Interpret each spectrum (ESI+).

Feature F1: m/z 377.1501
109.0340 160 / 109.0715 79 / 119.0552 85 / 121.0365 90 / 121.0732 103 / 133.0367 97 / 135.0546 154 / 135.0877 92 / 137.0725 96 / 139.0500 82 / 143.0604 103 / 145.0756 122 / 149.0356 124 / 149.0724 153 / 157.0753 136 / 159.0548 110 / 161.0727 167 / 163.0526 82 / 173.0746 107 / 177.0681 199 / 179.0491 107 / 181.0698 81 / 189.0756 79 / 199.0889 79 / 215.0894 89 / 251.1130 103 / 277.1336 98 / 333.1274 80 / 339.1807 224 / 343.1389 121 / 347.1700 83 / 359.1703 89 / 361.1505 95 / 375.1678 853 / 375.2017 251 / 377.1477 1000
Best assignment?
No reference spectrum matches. No formula scored well. By mass alone: 145.0756 C9H9N2+, 143.0604 C9H7N2+, 139.0500 C6H7N2O2+. Elutes at 36 s.

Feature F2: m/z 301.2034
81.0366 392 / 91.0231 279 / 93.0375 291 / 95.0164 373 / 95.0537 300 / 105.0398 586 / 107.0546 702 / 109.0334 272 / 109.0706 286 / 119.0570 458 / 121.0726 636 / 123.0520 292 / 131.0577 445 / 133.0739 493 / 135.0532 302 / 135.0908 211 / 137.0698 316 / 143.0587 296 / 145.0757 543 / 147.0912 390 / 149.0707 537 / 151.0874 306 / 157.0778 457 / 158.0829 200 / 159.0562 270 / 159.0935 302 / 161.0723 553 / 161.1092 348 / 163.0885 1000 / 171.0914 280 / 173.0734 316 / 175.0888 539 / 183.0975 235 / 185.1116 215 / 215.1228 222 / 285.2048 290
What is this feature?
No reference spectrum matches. No formula scored well. By mass alone: 171.0914 C11H11N2+, 147.0912 C9H11N2+, 145.0757 C9H9N2+. Elutes at 78 s.

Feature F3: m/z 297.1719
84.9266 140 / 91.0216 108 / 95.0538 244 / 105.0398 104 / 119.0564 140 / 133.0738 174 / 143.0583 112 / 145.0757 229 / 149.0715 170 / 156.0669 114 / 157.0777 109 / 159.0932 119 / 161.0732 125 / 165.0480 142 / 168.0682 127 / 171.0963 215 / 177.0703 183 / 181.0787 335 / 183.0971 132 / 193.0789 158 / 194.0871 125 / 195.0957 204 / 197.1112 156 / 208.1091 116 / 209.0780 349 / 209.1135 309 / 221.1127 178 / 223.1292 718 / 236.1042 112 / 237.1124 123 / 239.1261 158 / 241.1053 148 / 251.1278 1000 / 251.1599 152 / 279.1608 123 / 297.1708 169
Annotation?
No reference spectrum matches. No formula scored well. Mass differences fit H2O to 279.1608. By mass alone: 145.0757 C9H9N2+. Elutes at 137 s.

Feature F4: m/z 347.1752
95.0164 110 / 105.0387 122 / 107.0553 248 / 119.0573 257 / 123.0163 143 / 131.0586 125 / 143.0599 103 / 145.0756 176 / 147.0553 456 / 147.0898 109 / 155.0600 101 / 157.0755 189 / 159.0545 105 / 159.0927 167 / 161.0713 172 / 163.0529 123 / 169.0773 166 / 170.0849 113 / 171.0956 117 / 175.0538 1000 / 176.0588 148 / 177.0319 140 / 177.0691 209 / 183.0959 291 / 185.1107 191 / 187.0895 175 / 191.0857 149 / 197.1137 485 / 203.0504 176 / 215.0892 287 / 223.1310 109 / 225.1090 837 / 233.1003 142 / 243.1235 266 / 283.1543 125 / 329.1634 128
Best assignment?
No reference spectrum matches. No formula scored well. Mass differences fit H2O to 329.1634. By mass alone: 157.0755 C10H9N2+, 145.0756 C9H9N2+, 143.0599 C9H7N2+. Elutes at 146 s.

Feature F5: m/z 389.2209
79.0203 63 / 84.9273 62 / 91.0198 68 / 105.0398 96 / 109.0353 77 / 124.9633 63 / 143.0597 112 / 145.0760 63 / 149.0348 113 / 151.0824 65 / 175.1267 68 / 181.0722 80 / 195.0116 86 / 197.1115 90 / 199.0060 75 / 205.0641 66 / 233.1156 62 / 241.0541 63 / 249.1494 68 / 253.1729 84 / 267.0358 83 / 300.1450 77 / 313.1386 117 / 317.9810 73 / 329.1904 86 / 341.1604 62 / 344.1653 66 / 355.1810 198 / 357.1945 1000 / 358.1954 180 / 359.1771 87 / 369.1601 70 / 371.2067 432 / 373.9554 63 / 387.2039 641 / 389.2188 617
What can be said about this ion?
Best ion formula, uncertain: C23H30N2NaO2+. Elutes at 285 s.

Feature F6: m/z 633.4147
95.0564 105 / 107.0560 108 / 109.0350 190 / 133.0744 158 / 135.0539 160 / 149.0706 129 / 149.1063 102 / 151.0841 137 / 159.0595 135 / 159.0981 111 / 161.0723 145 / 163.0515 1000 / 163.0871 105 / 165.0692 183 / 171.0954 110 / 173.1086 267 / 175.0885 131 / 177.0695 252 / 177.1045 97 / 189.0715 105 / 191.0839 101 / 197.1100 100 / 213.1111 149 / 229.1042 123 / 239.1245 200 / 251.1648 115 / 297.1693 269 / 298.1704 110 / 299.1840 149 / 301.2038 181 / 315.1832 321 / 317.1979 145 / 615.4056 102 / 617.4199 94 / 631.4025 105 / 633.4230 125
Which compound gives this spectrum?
Best ion formula, uncertain: C40H57O6+. This ion alone may not settle the call. Much of the strong signal is not assigned to this ion. Elutes at 427 s.

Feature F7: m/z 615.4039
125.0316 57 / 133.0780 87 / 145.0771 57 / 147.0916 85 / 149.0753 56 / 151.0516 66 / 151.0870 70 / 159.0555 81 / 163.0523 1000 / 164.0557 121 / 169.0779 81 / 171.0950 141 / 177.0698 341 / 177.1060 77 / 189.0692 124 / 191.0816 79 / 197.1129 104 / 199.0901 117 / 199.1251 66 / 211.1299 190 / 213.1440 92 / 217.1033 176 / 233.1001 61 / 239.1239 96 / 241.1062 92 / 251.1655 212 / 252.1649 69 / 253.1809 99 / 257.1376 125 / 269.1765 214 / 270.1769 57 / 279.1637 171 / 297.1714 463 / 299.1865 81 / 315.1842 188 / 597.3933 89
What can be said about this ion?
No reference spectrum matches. No formula scored well. By mass alone: 151.0870 C8H11N2O+, 147.0916 C9H11N2+. Elutes at 391 s.

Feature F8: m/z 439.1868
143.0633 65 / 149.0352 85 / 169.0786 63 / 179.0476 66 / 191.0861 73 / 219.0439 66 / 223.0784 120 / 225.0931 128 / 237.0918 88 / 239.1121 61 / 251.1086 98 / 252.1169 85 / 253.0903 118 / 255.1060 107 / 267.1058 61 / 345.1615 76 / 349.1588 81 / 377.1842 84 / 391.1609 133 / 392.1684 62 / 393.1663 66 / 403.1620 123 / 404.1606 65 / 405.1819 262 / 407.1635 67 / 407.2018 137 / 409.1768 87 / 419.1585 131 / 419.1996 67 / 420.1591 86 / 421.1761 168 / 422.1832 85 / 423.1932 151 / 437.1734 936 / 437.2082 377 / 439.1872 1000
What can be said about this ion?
Best ion formula, uncertain: C24H27N2O6+. This ion alone may not settle the call. Elutes at 19 s.

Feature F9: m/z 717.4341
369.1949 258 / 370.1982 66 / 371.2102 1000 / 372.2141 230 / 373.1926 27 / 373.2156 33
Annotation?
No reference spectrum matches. Ranked ion formulas (unconfirmed): C39H61N2O10+ 0.14. Elutes at 283 s.

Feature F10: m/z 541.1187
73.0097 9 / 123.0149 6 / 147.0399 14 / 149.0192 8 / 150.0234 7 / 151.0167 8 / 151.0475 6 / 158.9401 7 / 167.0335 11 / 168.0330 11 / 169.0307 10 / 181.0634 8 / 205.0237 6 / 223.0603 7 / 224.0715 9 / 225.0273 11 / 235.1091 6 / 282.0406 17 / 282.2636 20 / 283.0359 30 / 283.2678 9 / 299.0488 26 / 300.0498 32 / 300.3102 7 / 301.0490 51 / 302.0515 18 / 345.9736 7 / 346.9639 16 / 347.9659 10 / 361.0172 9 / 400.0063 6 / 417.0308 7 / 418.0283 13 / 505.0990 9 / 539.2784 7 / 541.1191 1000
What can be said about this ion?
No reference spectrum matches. Ranked ion formulas (unconfirmed): C17H26N4O14P+ 0.24. Elutes at 620 s.

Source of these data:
MS platform: maXis
Run type: standard
Method: C18 reverse phase, ESI positive, maXis
Material: cembrane diterpene reference compounds
Extract: dichloromethane-methanol (1:1)
Project: Sarcophyton coral samples from Palau
Keywords: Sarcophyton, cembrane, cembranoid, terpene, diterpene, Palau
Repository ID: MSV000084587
